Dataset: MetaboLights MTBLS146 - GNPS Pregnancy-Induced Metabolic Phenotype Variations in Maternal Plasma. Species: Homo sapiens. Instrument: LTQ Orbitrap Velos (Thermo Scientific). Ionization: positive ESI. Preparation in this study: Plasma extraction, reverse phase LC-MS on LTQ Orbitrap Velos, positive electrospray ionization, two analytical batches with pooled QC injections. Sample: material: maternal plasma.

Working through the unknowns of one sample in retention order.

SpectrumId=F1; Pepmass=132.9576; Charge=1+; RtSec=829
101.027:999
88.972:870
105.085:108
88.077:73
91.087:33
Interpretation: Likely inorganic or metal-containing ion. A better scan would help confirm this.

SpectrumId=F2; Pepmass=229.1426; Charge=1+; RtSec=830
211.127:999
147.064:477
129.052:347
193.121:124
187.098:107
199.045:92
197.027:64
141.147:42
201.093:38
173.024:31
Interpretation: Tentative composition C12H21O4+. A better scan would help confirm this. Much of the strong signal is not assigned to this ion.

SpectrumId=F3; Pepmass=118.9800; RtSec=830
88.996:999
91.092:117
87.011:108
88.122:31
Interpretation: Likely inorganic or metal-containing ion. A better scan would help confirm this.

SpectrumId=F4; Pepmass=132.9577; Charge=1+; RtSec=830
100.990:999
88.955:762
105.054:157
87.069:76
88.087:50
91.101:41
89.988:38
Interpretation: Likely inorganic or metal-containing ion. A better scan would help confirm this.

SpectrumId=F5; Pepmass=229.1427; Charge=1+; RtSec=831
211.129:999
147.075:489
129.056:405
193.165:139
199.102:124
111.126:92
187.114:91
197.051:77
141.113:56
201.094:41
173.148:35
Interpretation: Tentative composition C12H21O4+. A better scan would help confirm this. Much of the strong signal is not assigned to this ion.

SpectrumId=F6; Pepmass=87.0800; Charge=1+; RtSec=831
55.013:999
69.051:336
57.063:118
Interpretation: Tentative composition C5H11O+. A better scan would help confirm this. Much of the strong signal is not assigned to this ion.

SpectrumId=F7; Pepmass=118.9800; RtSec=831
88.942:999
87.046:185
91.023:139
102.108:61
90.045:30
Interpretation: Likely inorganic or metal-containing ion. A better scan would help confirm this.

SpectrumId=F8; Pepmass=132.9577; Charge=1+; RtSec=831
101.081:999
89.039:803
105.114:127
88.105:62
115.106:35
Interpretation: Likely inorganic or metal-containing ion. A better scan would help confirm this.

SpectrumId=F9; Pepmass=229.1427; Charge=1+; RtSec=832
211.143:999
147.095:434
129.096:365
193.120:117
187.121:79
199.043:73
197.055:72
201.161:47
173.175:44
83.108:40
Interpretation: Tentative composition C12H21O4+. A better scan would help confirm this. Much of the strong signal is not assigned to this ion.

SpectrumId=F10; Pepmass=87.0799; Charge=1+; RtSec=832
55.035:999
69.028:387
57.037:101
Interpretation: Composition C5H11O+; not identified further. A better scan would help confirm this. Much of the strong signal is not assigned to this ion.

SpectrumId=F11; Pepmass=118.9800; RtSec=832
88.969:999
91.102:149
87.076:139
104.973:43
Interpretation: Likely inorganic or metal-containing ion. A better scan would help confirm this.

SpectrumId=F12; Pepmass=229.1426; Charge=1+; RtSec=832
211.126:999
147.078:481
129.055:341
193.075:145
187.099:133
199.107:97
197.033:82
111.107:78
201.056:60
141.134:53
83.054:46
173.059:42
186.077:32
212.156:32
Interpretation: Tentative composition C12H21O4+. A better scan would help confirm this. Much of the strong signal is not assigned to this ion.

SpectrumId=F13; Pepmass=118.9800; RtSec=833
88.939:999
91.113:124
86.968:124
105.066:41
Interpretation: Likely inorganic or metal-containing ion. A better scan would help confirm this.

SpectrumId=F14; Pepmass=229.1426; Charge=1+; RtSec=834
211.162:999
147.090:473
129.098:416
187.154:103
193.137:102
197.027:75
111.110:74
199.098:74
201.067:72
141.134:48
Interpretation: Tentative composition C12H21O4+. A better scan would help confirm this. Much of the strong signal is not assigned to this ion.

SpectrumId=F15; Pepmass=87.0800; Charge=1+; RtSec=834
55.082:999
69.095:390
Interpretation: Tentative composition C5H11O+. A better scan would help confirm this. Much of the strong signal is not assigned to this ion.
